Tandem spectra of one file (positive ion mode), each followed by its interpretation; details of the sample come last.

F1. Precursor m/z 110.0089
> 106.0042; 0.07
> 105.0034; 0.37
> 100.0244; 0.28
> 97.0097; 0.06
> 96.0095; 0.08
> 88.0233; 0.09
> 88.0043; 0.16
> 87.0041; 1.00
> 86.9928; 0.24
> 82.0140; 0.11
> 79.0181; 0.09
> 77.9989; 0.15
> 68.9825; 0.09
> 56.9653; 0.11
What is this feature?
Likely magnesium adduct ion: MgC3H4NO2+. Retention time: 162 s.

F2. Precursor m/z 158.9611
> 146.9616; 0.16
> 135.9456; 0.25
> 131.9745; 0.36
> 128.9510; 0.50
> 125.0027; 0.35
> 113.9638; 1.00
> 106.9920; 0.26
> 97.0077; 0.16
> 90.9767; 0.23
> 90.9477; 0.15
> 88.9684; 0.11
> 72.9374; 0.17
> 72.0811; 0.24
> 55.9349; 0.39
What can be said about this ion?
Likely inorganic or metal-containing ion. Retention time: 162 s.

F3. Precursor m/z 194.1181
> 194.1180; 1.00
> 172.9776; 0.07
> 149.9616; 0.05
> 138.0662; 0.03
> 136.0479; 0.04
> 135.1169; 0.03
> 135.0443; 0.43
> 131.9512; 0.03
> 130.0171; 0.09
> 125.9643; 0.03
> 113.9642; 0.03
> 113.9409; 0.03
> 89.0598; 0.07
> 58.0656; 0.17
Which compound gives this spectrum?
Best ion formula, uncertain: C11H16NO2+. Retention time: 164 s.
Peaks:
- 194.1180: C11H16NO2+ precursor
- 135.1169: C10H15+ loss of CHNO2
- 135.0443: C8H7O2+ loss of C3H9N
- 58.0656: C3H8N+
Possible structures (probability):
- (3-carboxyphenyl)methyl-trimethylazanium, C[N+](C)(C)Cc1cccc(C(=O)O)c1 as [M]+: 34%
- (4-carboxyphenyl)methyl-trimethylazanium, C[N+](C)(C)Cc1ccc(C(=O)O)cc1 as [M]+: 12%
- 1,3-Benzodioxolylbutanamine, CCC(N)Cc1ccc2c(c1)OCO2 as [M+H]+: 5%
- other: 49%

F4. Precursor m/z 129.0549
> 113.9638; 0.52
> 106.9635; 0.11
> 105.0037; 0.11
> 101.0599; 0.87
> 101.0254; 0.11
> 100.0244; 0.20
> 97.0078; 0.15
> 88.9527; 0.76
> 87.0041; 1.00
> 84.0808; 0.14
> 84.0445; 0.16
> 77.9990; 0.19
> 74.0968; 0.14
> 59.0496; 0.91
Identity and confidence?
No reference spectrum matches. No formula scored well. Losses from the precursor: CO to 101.0599. Fragments with one fitting formula: 101.0599 C5H9O2+, 84.0445 C4H6NO+, 59.0496 C3H7O+. Often a marker: 84.0445 (glutamate or glutamine fragment); isomers are possible. Retention time: 165 s.

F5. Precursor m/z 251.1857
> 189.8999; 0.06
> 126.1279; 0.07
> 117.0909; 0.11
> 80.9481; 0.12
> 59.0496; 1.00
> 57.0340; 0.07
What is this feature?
[M+H]+ of C12H26O5; best candidate, uncertain: Tetrapropylene glycol, CC(O)COC(C)COC(C)COC(C)CO. Retention time: 166 s.
Peaks:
- 117.0909: C6H13O2+
- 59.0496: C3H7O+
- 57.0340: C3H5O+
Possible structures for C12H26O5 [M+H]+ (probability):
- Tetrapropylene glycol, CC(O)COC(C)COC(C)COC(C)CO: 51%
- CC(O)COC(C)COCC(C)OCC(C)O: 6%
- 1-[2-[2-(2-hydroxypropoxy)propoxy]propoxy]propan-2-ol, CC(O)COCC(C)OCC(C)OCC(C)O: 5%
- CC(O)COCC(C)OC(C)COCC(C)O: 5%
- 3-[3-[3-(3-hydroxypropoxy)propoxy]propoxy]propan-1-ol, OCCCOCCCOCCCOCCCO: 5%
- other: 28%

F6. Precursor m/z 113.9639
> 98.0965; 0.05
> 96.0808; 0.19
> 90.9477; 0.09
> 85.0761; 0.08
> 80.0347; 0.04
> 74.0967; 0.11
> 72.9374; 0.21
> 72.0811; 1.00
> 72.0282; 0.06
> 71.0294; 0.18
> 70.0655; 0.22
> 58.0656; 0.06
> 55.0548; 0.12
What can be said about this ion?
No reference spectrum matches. No formula scored well. Retention time: 170 s.

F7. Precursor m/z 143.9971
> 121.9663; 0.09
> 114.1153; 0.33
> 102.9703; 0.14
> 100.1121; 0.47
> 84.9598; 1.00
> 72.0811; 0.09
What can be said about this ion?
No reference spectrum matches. No formula scored well. Retention time: 170 s.

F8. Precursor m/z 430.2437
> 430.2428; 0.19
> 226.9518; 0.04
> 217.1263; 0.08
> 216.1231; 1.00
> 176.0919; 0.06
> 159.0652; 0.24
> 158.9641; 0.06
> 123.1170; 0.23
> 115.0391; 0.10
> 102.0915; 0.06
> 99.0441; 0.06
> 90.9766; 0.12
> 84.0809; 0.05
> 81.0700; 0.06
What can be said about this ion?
Likely COC(=O)CCC(=O)OCCN1C(C)(C)CC(OC(=O)CCC(=O)OC)CC1(C)C (C21H35NO8, [M+H]+). Retention time: 174 s.
Peaks:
- 430.2428: C21H36NO8+ precursor
- 216.1231: C10H18NO4+
- 176.0919: C7H14NO4+
- 159.0652: C7H11O4+ from *CCOC(=O)CCC(=O)OC
- 123.1170: C9H15+
- 115.0391: C5H7O3+ from *C(=O)CCC(=O)OC
- 102.0915: C5H12NO+
- 99.0441: C5H7O2+
- 84.0809: C5H10N+ tetrahydropyridinium (piperidine type)
- 81.0700: C6H9+
Possible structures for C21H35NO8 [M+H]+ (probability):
- COC(=O)CCC(=O)OCCN1C(C)(C)CC(OC(=O)CCC(=O)OC)CC1(C)C: 77%
- other: 23%

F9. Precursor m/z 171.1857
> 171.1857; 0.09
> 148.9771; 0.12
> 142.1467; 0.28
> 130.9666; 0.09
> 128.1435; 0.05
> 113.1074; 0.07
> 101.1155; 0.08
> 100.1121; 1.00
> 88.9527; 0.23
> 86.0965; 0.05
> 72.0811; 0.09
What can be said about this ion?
Ion C10H23N2+, likely [M+H]+ of C10H22N2; structure open. Retention time: 175 s.
Peaks:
- 171.1857: C10H23N2+ precursor
- 128.1435: C8H18N+ loss of C2H5N
- 113.1074: C6H13N2+ loss of C4H10
- 100.1121: C6H14N+ loss of C4H9N
- 86.0965: C5H12N+ loss of C5H11N
- 72.0811: C4H10N+ loss of C6H13N
Possible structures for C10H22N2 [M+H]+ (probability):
- N,N,N',N'-tetraethylethene-1,2-diamine, CCN(C=CN(CC)CC)CC: 17%
- other: 83%

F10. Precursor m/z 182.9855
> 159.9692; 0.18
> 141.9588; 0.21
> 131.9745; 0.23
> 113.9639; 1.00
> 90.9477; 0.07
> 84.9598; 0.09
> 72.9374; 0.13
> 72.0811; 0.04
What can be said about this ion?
Likely inorganic or metal-containing ion. Retention time: 179 s.

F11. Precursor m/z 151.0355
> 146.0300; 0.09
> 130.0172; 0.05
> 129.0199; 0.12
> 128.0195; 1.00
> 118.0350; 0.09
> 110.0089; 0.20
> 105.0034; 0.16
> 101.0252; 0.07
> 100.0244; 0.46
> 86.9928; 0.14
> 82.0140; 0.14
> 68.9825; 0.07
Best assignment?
Likely magnesium adduct ion: MgC5H7N2O2+. Retention time: 181 s.

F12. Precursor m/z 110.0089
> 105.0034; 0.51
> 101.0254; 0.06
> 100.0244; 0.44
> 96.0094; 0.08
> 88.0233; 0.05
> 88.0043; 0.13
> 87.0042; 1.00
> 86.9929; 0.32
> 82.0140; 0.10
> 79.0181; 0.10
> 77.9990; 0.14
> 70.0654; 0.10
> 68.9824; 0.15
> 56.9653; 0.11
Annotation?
Likely magnesium adduct ion: MgC3H4NO2+. Retention time: 182 s.

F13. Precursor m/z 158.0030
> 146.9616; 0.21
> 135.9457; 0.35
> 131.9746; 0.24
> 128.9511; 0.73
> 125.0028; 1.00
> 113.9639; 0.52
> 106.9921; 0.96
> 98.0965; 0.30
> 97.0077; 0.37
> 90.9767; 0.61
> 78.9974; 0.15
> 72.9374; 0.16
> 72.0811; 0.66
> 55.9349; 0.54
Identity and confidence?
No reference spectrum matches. No formula scored well. Retention time: 182 s.

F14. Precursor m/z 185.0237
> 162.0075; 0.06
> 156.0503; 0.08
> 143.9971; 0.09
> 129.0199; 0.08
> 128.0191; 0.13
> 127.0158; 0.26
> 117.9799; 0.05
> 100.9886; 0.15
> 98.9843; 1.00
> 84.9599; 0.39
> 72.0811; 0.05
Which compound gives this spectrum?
Likely inorganic or metal-containing ion. This scan alone may not settle the call. Retention time: 183 s.

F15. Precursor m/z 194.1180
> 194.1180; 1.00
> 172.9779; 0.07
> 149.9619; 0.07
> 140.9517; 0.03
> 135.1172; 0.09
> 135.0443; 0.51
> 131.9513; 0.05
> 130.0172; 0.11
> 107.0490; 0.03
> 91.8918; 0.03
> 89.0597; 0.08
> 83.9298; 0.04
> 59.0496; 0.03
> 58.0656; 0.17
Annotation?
Best ion formula, uncertain: C11H16NO2+. Retention time: 188 s.
Peaks:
- 194.1180: C11H16NO2+ precursor
- 135.1172: C10H15+ loss of CHNO2
- 135.0443: C8H7O2+ loss of C3H9N
- 107.0490: C7H7O+ loss of C4H9NO
- 59.0496: C3H7O+
- 58.0656: C3H8N+
Possible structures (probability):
- (3-carboxyphenyl)methyl-trimethylazanium, C[N+](C)(C)Cc1cccc(C(=O)O)c1 as [M]+: 34%
- (4-carboxyphenyl)methyl-trimethylazanium, C[N+](C)(C)Cc1ccc(C(=O)O)cc1 as [M]+: 12%
- 1,3-Benzodioxolylbutanamine, CCC(N)Cc1ccc2c(c1)OCO2 as [M+H]+: 5%
- other: 49%

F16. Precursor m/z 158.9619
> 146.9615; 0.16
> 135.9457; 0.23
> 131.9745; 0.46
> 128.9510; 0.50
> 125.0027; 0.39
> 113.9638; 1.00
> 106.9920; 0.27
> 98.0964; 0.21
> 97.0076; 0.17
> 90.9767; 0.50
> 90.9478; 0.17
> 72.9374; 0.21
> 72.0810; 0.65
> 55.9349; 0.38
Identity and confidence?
Likely inorganic or metal-containing ion. Retention time: 190 s.

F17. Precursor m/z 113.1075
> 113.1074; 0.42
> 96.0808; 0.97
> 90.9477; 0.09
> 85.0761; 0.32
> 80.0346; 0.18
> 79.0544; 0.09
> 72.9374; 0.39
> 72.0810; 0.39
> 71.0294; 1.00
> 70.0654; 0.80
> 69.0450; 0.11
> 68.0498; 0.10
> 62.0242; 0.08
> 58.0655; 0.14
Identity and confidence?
The ion is C6H13N2+. Retention time: 190 s.
Peaks:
- 113.1074: C6H13N2+ precursor
- 96.0808: C6H10N+ loss of NH3
- 85.0761: C4H9N2+ loss of C2H4
- 72.0810: C4H10N+ loss of C2H3N
- 70.0654: C4H8N+ loss of C2H5N
- 69.0450: C3H5N2+ loss of C3H8
- 68.0498: C4H6N+ loss of C2H7N
- 58.0655: C3H8N+ loss of C3H5N

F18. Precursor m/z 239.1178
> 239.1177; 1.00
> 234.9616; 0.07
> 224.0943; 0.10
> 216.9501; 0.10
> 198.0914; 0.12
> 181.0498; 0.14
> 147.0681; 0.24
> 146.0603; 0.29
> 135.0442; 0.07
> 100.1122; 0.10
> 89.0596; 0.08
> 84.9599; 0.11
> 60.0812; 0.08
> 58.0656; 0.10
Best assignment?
Best ion formula, uncertain: C15H15N2O+. This scan alone may not settle the call. Retention time: 195 s.
Peaks:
- 239.1177: C15H15N2O+ precursor
- 224.0943: C14H12N2O+•
- 198.0914: C13H12NO+ loss of C2H3N
- 147.0681: C9H9NO+•
- 146.0603: C9H8NO+ loss of C6H7N
- 58.0656: C3H8N+

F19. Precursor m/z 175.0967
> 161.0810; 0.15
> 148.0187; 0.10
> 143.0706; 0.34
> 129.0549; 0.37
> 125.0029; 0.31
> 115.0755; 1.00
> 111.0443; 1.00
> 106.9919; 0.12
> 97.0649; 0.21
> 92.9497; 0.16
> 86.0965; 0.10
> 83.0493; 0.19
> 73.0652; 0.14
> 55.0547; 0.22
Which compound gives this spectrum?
Likely Dimethyl adipate, COC(=O)CCCCC(=O)OC (C8H14O4, [M+H]+). Likely class: Fatty Acyls. Retention time: 196 s.
Peaks:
- 161.0810: C7H13O4+ loss of CH2
- 143.0706: C7H11O3+ loss of CH4O
- 129.0549: C6H9O3+ loss of C2H6O
- 115.0755: C6H11O2+ from *CCCCC(=O)OC
- 111.0443: C6H7O2+ loss of C2H8O2
- 97.0649: C6H9O+ loss of C2H6O3
- 83.0493: C5H7O+ loss of C3H8O3
- 73.0652: C4H9O+
- 55.0547: C4H7+
Possible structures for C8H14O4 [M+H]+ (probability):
- Dimethyl adipate, COC(=O)CCCCC(=O)OC: 76%
- other: 24%

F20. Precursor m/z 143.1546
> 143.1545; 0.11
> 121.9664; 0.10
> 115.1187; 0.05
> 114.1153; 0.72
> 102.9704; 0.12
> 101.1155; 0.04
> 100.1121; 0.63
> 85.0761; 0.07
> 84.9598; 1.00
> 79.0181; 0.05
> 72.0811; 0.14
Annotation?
Ion C8H19N2+, likely [M+H]+ of C8H18N2; structure open. Retention time: 196 s.
Peaks:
- 143.1545: C8H19N2+ precursor
- 100.1121: C6H14N+ loss of C2H5N
- 85.0761: C4H9N2+ loss of C4H10
- 72.0811: C4H10N+ loss of C4H9N

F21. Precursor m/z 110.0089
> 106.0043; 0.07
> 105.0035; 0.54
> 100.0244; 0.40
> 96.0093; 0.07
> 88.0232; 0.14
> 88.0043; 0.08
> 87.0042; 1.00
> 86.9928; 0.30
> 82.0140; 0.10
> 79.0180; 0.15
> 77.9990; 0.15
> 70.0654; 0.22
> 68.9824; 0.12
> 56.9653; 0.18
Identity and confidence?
Likely magnesium adduct ion: MgC3H4NO2+. Retention time: 203 s.

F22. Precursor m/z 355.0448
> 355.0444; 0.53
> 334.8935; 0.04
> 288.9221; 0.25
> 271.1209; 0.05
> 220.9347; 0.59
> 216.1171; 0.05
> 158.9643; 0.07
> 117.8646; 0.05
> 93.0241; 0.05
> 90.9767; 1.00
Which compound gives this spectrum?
Likely inorganic or metal-containing ion. Retention time: 205 s.

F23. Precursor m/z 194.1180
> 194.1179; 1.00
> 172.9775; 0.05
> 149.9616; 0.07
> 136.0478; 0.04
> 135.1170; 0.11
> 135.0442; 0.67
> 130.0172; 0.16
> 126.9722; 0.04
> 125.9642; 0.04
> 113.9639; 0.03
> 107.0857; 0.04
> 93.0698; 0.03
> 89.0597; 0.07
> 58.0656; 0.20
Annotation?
Best ion formula, uncertain: C11H16NO2+. Retention time: 210 s.
Peaks:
- 194.1179: C11H16NO2+ precursor
- 135.1170: C10H15+ loss of CHNO2
- 135.0442: C8H7O2+ loss of C3H9N
- 107.0857: C8H11+ loss of C3H5NO2
- 93.0698: C7H9+
- 58.0656: C3H8N+
Possible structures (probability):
- (3-carboxyphenyl)methyl-trimethylazanium, C[N+](C)(C)Cc1cccc(C(=O)O)c1 as [M]+: 34%
- (4-carboxyphenyl)methyl-trimethylazanium, C[N+](C)(C)Cc1ccc(C(=O)O)cc1 as [M]+: 12%
- 1,3-Benzodioxolylbutanamine, CCC(N)Cc1ccc2c(c1)OCO2 as [M+H]+: 5%
- other: 49%

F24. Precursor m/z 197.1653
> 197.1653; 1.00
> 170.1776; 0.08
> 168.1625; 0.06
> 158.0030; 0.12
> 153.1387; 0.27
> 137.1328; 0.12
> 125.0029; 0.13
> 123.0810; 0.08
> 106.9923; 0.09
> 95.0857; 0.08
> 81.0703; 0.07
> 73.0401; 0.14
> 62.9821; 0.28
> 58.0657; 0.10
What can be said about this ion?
Best ion formula, uncertain: C11H21N2O+. This scan alone may not settle the call. Retention time: 215 s.
Peaks:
- 197.1653: C11H21N2O+ precursor
- 153.1387: C9H17N2+ loss of C2H4O
- 137.1328: C10H17+ loss of CH4N2O
- 123.0810: C8H11O+ loss of C3H10N2
- 95.0857: C7H11+
- 81.0703: C6H9+
- 73.0401: C2H5N2O+
- 58.0657: C3H8N+

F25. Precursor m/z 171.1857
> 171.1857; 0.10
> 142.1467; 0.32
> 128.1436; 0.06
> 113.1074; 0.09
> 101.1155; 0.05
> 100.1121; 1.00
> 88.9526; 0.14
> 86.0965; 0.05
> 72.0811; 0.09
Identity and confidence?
Ion C10H23N2+, likely [M+H]+ of C10H22N2; structure open. Retention time: 216 s.
Peaks:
- 171.1857: C10H23N2+ precursor
- 128.1436: C8H18N+ loss of C2H5N
- 113.1074: C6H13N2+ loss of C4H10
- 100.1121: C6H14N+ loss of C4H9N
- 86.0965: C5H12N+ loss of C5H11N
- 72.0811: C4H10N+ loss of C6H13N
Possible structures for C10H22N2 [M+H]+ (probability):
- N,N,N',N'-tetraethylethene-1,2-diamine, CCN(C=CN(CC)CC)CC: 17%
- other: 83%

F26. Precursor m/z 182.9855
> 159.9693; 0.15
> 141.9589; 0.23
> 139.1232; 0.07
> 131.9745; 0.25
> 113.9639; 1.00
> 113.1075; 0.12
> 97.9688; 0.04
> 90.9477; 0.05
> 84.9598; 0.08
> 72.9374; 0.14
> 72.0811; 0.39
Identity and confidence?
Likely iron adduct ion: FeC5H7N2O2+. Retention time: 218 s.

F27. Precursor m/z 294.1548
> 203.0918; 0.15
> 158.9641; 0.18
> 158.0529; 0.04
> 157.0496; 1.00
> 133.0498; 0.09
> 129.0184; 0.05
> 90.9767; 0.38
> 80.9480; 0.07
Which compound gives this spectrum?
Likely Triethyl citrate, CCOC(=O)CC(O)(CC(=O)OCC)C(=O)OCC (C12H20O7, [M+NH4]+). Likely class: Carboxylic acids and derivatives. Retention time: 219 s.
Peaks:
- 203.0918: C9H15O5+ loss of C3H9NO2
- 157.0496: C7H9O4+
- 133.0498: C5H9O4+
- 129.0184: C5H5O4+
Possible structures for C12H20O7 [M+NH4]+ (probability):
- Triethyl citrate, CCOC(=O)CC(O)(CC(=O)OCC)C(=O)OCC: 89%
- other: 11%

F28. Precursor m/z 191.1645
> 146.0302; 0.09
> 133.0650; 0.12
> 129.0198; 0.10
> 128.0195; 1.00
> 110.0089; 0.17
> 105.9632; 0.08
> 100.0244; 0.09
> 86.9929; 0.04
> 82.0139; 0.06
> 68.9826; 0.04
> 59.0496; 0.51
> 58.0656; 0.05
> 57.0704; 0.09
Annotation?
Ion C10H23O3+, likely [M+H]+ of C10H22O3; structure open. Much of the strong signal is not assigned to this ion. Retention time: 220 s.

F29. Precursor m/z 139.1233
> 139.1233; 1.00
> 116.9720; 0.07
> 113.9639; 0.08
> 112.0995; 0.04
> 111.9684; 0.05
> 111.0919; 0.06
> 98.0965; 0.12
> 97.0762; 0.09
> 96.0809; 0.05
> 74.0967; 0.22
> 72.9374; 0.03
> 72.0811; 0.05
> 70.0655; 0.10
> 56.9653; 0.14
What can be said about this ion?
Best ion formula, uncertain: C8H15N2+. This spectrum alone may not be enough to confirm it. Retention time: 221 s.
Peaks:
- 139.1233: C8H15N2+ precursor
- 111.0919: C6H11N2+ loss of C2H4
- 98.0965: C6H12N+ loss of C2H3N
- 97.0762: C5H9N2+ loss of C3H6
- 96.0809: C6H10N+ loss of C2H5N
- 74.0967: C4H12N+ loss of C4H3N
- 72.0811: C4H10N+ loss of C4H5N
- 70.0655: C4H8N+ loss of C4H7N

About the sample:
MS platform: Q Exactive
Run details: run type: blank
Dataset: U19 T1000 Serum Untargeted Metabolomics
Accession: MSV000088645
